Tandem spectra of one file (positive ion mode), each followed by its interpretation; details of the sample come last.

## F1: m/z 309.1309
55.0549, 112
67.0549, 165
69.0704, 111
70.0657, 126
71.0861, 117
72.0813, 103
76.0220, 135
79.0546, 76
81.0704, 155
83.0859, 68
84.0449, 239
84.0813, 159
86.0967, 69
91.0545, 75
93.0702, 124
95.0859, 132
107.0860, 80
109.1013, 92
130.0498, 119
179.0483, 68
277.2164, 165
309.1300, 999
Ion formula probably C12H17N6O4+. This ion alone may not settle the call. Confidence 0.89. Retention time: 1.8 min.
Assigned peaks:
  m/z 55.0549 C4H7+
  m/z 67.0549 C5H7+
  m/z 69.0704 C5H9+
  m/z 70.0657 C4H8N+
  m/z 71.0861 C5H11+
  m/z 72.0813 C4H10N+
  m/z 79.0546 C6H7+
  m/z 81.0704 C6H9+
  m/z 83.0859 C6H11+
  m/z 84.0449 C4H6NO+
  m/z 84.0813 C5H10N+
  m/z 86.0967 C5H12N+
  m/z 91.0545 C7H7+
  m/z 93.0702 C7H9+
  m/z 95.0859 C7H11+
  m/z 107.0860 C8H11+
  m/z 109.1013 C8H13+
  m/z 130.0498 C5H8NO3+ (C7H9N5O lost)
  m/z 309.1300 C12H17N6O4+ (precursor)

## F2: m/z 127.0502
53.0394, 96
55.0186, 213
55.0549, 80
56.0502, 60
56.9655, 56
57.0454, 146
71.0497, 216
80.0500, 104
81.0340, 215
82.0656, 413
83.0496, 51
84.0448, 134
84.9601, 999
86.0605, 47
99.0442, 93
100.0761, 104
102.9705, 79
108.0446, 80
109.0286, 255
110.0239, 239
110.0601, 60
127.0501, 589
C5H7N2O2+; most likely C5H6N2O2 as [M+H]+. No structure assigned. Retention time: 1.8 min.

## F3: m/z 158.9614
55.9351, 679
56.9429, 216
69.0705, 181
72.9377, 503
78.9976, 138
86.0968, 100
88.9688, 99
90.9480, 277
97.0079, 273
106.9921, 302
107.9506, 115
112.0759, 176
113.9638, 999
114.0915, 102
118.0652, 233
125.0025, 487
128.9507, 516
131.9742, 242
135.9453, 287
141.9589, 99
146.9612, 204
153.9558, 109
Reads as inorganic or metal-containing ion. Confidence 0.80. Retention time: 1.8 min.

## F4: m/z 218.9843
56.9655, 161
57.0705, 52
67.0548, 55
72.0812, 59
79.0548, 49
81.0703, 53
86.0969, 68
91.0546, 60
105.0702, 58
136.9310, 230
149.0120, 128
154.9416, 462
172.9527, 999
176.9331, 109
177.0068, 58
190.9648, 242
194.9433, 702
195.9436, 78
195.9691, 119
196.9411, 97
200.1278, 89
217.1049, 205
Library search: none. Formula: undetermined. Retention time: 1.8 min.

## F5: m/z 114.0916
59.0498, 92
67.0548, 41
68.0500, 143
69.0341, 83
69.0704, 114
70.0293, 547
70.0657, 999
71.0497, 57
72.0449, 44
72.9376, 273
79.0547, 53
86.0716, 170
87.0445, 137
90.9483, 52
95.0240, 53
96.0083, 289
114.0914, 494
C6H12NO+; most likely C6H11NO as [M+H]+. No structure assigned. Confidence 0.86. Retention time: 1.8 min.
Assigned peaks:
  m/z 59.0498 C3H7O+ (C3H5N lost)
  m/z 67.0548 C5H7+ (CH5NO lost)
  m/z 68.0500 C4H6N+ (C2H6O lost)
  m/z 69.0341 C4H5O+ (C2H7N lost)
  m/z 69.0704 C5H9+ (CH3NO lost)
  m/z 70.0293 C3H4NO+ (C3H8 lost)
  m/z 70.0657 C4H8N+ (C2H4O lost)
  m/z 71.0497 C4H7O+ (C2H5N lost)
  m/z 72.0449 C3H6NO+ (C3H6 lost)
  m/z 79.0547 C6H7+ (H2O + NH3 lost)
  m/z 114.0914 C6H12NO+ (precursor)
Structure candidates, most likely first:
  Aminocaproic acid, NCCCCCC(=O)O as [M+H-H2O]+, p=7%
  2,4,5-trimethyl-2,5-dihydro-1,3-oxazole, CC1=NC(C)OC1C as [M+H]+, p=4%
  2-[[(1E)-buta-1,3-dienyl]amino]ethanol, C=CC=CNCCO as [M+H]+, p=3%
  other, p=86%

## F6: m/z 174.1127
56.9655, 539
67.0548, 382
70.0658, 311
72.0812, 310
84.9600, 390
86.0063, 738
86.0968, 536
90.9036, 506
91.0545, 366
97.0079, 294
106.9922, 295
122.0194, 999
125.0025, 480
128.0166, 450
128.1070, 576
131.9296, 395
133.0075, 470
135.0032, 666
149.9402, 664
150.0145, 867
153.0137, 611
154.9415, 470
Ion formula probably C8H16NO3+. A better scan would help confirm this. Some main peaks are unassigned, so the spectrum may be mixed. Retention time: 1.8 min.

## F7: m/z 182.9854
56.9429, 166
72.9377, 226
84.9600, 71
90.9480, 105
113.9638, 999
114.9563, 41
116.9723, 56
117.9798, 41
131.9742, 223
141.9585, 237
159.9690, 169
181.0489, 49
Likely iron adduct ion: FeC5H7N2O2+. Confidence 0.76. Retention time: 1.9 min.

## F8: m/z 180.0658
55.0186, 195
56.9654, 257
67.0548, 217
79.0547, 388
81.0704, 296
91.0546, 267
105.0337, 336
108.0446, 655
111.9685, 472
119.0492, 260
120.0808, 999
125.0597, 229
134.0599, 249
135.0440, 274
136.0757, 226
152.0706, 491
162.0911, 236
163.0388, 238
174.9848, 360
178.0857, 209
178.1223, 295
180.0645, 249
The ion is C9H10NO3+. Confidence 1.00. Retention time: 1.9 min.
Assigned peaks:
  m/z 55.0186 C3H3O+ (C6H7NO2 lost)
  m/z 67.0548 C5H7+ (C4H3NO3 lost)
  m/z 79.0547 C6H7+ (C3H3NO3 lost)
  m/z 81.0704 C6H9+ (C3HNO3 lost)
  m/z 91.0546 C7H7+ (C2H3NO3 lost)
  m/z 105.0337 C7H5O+ (C2H5NO2 lost)
  m/z 108.0446 C6H6NO+ (C3H4O2 lost)
  m/z 119.0492 C8H7O+ (CH3NO2 lost)
  m/z 125.0597 C7H9O2+ (C2HNO lost)
  m/z 134.0599 C8H8NO+ (CH2O2 lost)
  m/z 135.0440 C8H7O2+ (CH3NO lost)
  m/z 136.0757 C8H10NO+ (CO2 lost)
  m/z 152.0706 C8H10NO2+ (CO lost)
  m/z 163.0388 C9H7O3+ (NH3 lost)
  m/z 180.0645 C9H10NO3+ (precursor)
Structure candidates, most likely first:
  dopa, NC(Cc1ccc(O)c(O)c1)C(=O)O as [M+H-H2O]+, p=20%
  3-(4-hydroxyphenyl)-2-oxopropanamide, NC(=O)C(=O)Cc1ccc(O)cc1 as [M+H]+, p=3%
  other, p=77%

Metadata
Organism or sample type: Mus musculus
Instrument: Q Exactive Plus
Time: 17 days after infection
Strain: C3H/HeJ
Method: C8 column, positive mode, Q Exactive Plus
Health: healthy
Material: oesophagus
Treatment: uninfected, no treatment
Dataset: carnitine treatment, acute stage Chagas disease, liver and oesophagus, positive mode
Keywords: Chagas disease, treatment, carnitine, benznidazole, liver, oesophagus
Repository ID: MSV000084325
